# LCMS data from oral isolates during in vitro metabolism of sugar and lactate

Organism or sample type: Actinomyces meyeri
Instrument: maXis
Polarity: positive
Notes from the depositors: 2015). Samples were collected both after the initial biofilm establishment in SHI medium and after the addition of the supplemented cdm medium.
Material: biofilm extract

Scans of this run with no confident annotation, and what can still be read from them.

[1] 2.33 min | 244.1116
103.055[116] C8H7+ (C5H7N3O2 lost)
130.065[1000] C9H8N+ (C4H6N2O2 lost)
131.069[245]
154.998[95]
155.075[75]
159.040[76]
170.057[80]
171.118[73]
172.921[83]
175.050[93] C9H7N2O2+ (C4H7N lost)
180.129[77]
184.882[77]
189.130[84]
190.010[83]
197.127[133]
201.068[80]
211.124[93]
244.111[165]
Assignment: Ion formula probably C13H14N3O2+. A better scan would help confirm this. (p = 0.70)

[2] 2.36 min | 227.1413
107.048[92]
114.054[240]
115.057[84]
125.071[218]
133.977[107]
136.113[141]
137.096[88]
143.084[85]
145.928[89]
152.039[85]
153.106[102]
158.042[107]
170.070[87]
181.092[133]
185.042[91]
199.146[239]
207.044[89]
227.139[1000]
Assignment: Ion formula C11H19N2O3+; adduct and structure open. A better scan would help confirm this.

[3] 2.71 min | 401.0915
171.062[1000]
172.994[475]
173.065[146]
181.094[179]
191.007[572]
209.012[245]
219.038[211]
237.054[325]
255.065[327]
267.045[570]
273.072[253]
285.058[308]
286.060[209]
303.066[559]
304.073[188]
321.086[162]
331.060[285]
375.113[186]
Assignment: Tentative formulas, best first: C18H17ClF3N2O3+ 0.16.

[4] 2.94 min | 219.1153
103.053[162] C8H7+ (C4H8N2O2 lost)
111.028[81]
114.036[85]
120.081[1000] C8H10N+ (C4H5NO2 lost)
125.068[116]
125.989[78]
127.059[85]
129.073[135]
131.049[78] C9H7O+ (C3H8N2O lost)
146.097[263] C10H12N+ (C2H3NO2 lost)
161.080[133]
174.092[130] C11H12NO+ (CH3NO lost)
175.027[97]
178.987[73]
191.118[120] C11H15N2O+ (CO lost)
196.980[86]
217.101[103]
219.112[777] precursor
Assignment: Ion formula probably C12H15N2O2+. (p = 0.57)

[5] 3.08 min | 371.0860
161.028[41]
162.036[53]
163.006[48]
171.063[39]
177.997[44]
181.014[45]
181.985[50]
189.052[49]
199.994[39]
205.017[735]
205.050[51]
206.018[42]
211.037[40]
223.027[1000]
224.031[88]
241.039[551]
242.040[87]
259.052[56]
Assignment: Tentative formulas, best first: C14H19N4O4S2+ 0.10.

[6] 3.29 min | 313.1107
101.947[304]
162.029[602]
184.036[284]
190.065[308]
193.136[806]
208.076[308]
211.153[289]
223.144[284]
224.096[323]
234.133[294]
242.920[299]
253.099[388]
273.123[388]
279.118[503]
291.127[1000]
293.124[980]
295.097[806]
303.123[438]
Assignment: Ion formula probably C18H17O5+. A better scan would help confirm this. Some main peaks are unassigned, so the spectrum may be mixed.

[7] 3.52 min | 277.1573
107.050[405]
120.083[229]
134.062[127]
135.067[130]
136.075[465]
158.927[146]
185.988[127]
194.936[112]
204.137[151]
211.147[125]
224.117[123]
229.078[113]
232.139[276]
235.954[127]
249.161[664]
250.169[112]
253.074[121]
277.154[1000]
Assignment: Ion formula probably C15H21N2O3+.

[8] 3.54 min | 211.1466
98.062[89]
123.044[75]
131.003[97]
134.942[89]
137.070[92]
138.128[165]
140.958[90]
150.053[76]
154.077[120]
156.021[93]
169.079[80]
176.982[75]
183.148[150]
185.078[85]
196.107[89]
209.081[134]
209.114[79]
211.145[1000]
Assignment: Ion formula probably C11H19N2O2+. A better scan would help confirm this.

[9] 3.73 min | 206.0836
115.054[259] C9H7+ (C2H5NO3 lost)
116.057[93]
117.058[176]
118.064[614] C8H8N+ (C3H4O3 lost)
130.065[1000] C9H8N+ indolylmethyl (quinolinium)
132.079[195] C9H10N+ (C2H2O3 lost)
142.064[155] C10H8N+ (CH2O2 + H2O lost)
143.072[230]
144.077[117]
146.061[218] C9H8NO+ (C2H4O2 lost)
147.094[114]
160.075[581] C10H10NO+ (CH2O2 lost)
161.078[140]
170.060[217] C11H8NO+ (2 H2O lost)
184.082[70]
188.070[360] C11H10NO2+ (H2O lost)
189.074[163]
206.080[421] precursor
Assignment: Likely Indolelactic acid, O=C(O)C(O)Cc1c[nH]c2ccccc12 (C11H11NO3, [M+H]+). (p = 0.86).
Ranked candidates for C11H11NO3 [M+H]+: Indolelactic acid, O=C(O)C(O)Cc1c[nH]c2ccccc12: 86% | not listed: 14%

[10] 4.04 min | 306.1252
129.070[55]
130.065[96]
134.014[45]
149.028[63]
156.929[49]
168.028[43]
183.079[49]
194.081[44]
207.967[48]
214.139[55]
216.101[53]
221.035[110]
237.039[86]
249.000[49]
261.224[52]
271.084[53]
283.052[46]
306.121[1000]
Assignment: Ion formula probably C16H17N3NaO2+. Another ion of the same compound would help confirm this.

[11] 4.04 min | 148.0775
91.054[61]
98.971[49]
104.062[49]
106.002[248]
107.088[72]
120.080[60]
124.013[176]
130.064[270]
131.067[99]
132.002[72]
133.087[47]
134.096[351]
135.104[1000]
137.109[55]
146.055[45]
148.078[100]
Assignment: Ion formula probably C9H10NO+. May be an in-source fragment. Some main peaks are unassigned, so the spectrum may be mixed.

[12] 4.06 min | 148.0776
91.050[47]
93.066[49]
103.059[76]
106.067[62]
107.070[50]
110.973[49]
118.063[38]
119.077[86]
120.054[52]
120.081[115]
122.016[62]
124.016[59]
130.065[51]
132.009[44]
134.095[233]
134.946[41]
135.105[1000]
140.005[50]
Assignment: Ion formula probably C9H10NO+. May be an in-source fragment. Some main peaks are unassigned, so the spectrum may be mixed.

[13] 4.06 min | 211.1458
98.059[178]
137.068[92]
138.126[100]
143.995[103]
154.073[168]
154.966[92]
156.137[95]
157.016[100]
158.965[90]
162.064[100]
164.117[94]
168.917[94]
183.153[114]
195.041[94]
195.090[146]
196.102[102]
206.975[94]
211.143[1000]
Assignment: Ion formula probably C11H19N2O2+. A better scan would help confirm this.

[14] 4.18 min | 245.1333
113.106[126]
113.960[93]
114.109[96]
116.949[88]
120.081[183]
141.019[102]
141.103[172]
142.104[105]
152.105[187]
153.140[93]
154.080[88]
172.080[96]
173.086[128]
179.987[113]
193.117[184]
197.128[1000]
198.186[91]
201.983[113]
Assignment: Mass differences fit CH4S to 197.128. By mass alone: 113.106 C6H13N2+.

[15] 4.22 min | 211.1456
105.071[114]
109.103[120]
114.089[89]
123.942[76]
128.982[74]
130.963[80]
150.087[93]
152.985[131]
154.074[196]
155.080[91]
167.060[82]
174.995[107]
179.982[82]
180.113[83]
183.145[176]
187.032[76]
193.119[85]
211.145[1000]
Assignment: [M+H]+ of C11H18N2O2; a weak lead is Cyclo(proline-leucine), CC(C)CC1NC(=O)C2CCCN2C1=O or something close to it.

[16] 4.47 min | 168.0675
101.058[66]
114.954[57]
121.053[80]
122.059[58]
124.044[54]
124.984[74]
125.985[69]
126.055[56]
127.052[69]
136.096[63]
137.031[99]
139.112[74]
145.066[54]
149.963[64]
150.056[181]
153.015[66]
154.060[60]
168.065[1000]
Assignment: Ion formula probably C8H10NO3+.

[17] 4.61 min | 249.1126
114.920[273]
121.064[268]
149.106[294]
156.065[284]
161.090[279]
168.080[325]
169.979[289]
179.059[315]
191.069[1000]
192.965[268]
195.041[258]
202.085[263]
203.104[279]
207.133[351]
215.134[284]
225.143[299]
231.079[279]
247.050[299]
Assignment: Mass differences fit CH2O2 to 203.104.

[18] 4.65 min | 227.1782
96.080[34] C6H10N+ (C6H13NO2 lost)
101.946[32]
105.069[34] C8H9+ (C4H14N2O2 lost)
112.112[32] C7H14N+ (C5H9NO2 lost)
113.033[99] C4H5N2O2+ (C8H18 lost)
114.091[52] C6H12NO+ (C6H11NO lost)
123.078[57]
143.958[39]
154.158[122] C10H20N+ (C2H3NO2 lost)
160.031[32]
166.066[32]
169.084[98]
182.153[274] C11H20NO+ (CH3NO lost)
183.159[56]
184.996[32]
186.957[38]
199.180[323] C11H23N2O+ (CO lost)
227.175[1000] precursor
Assignment: Ion C12H23N2O2+, likely [M+H]+ of C12H22N2O2; structure open. A better scan would help confirm this. (p = 0.87).
Ranked candidates for C12H22N2O2 [M+H]+: Cyclo(L-leucyl-leucyl), CC(C)CC1NC(=O)C(CC(C)C)NC1=O: 40% | Cyclo-(Leu-Ile), CCC(C)C1N=C(O)C(CC(C)C)N=C1O: 5% | cyclo(L-isoleucyl-isoleucyl), CCC(C)C1NC(=O)C(C(C)CC)NC1=O: 4% | not listed: 51%

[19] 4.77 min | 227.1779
96.993[45]
98.097[66] C6H12N+ (C6H11NO2 lost)
114.092[76] C6H12NO+ (C6H11NO lost)
125.068[66]
126.092[46] C7H12NO+ (C5H11NO lost)
148.044[53]
154.158[302] C10H20N+ (C2H3NO2 lost)
155.161[50]
170.021[49]
171.123[58]
182.066[51]
182.152[359] C11H20NO+ (CH3NO lost)
186.959[46]
199.181[213] C11H23N2O+ (CO lost)
200.179[100]
203.032[53]
225.089[46]
227.175[1000] precursor
Assignment: Ion C12H23N2O2+, likely [M+H]+ of C12H22N2O2; structure open. A better scan would help confirm this. (p = 0.84).
Ranked candidates for C12H22N2O2 [M+H]+: Cyclo(L-leucyl-leucyl), CC(C)CC1NC(=O)C(CC(C)C)NC1=O: 40% | Cyclo-(Leu-Ile), CCC(C)C1N=C(O)C(CC(C)C)N=C1O: 5% | cyclo(L-isoleucyl-isoleucyl), CCC(C)C1NC(=O)C(C(C)CC)NC1=O: 4% | not listed: 51%

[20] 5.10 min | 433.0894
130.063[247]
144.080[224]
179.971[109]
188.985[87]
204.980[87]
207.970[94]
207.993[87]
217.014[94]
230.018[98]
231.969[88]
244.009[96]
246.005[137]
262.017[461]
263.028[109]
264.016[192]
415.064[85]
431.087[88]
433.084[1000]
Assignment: Tentative formulas, best first: C20H21N2O5S2+ 0.11.

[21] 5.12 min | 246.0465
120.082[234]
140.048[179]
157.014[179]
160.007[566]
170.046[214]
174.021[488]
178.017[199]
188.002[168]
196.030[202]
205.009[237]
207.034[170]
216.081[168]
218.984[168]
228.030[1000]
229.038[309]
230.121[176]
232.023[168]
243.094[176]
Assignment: Tentative formulas, best first: C9H12NO5S+ 0.08.

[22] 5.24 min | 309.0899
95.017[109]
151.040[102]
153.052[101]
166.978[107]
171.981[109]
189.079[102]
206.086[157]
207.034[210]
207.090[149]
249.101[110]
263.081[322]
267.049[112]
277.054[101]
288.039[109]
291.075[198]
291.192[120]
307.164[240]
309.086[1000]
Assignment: Ion formula probably C17H13N2O4+. A better scan would help confirm this.

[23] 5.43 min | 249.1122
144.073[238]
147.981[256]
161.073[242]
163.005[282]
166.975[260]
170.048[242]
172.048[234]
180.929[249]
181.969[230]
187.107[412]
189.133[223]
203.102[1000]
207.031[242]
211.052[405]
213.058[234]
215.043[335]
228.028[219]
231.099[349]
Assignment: Mass differences fit H2O to 231.099.

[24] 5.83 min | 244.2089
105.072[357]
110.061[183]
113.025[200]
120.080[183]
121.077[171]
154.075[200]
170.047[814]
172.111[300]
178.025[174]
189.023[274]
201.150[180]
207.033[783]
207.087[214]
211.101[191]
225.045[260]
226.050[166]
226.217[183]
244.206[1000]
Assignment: Ion formula probably C17H26N+. A better scan would help confirm this. Some main peaks are unassigned, so the spectrum may be mixed.

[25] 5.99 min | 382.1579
105.069[51] C8H9+
130.065[50] C9H8N+
165.019[49] C8H5O4+
182.049[1000]
183.052[62]
184.048[98]
189.022[99]
194.050[380]
195.050[56]
207.033[158] C8H7N4OS+ (C8H17NO3 lost)
225.042[75] C8H9N4O2S+ (C8H15NO2 lost)
250.111[749] C11H16N5S+ (C5H8O4 lost)
251.116[147]
323.111[48]
339.093[178]
340.097[72]
359.129[76]
382.155[917] precursor
Assignment: Ion C16H24N5O4S+, likely [M+H]+ of C16H23N5O4S; structure open. (p = 0.74).
Ranked candidates for C16H23N5O4S [M+H]+: CSc1nc(NCC=C(C)C)c2ncn(C3OC(CO)C(O)C3O)c2n1: 45% | C=C(C)CCNc1nc(SC)nc2c1ncn2C1OC(CO)C(O)C1O: 11% | not listed: 44%
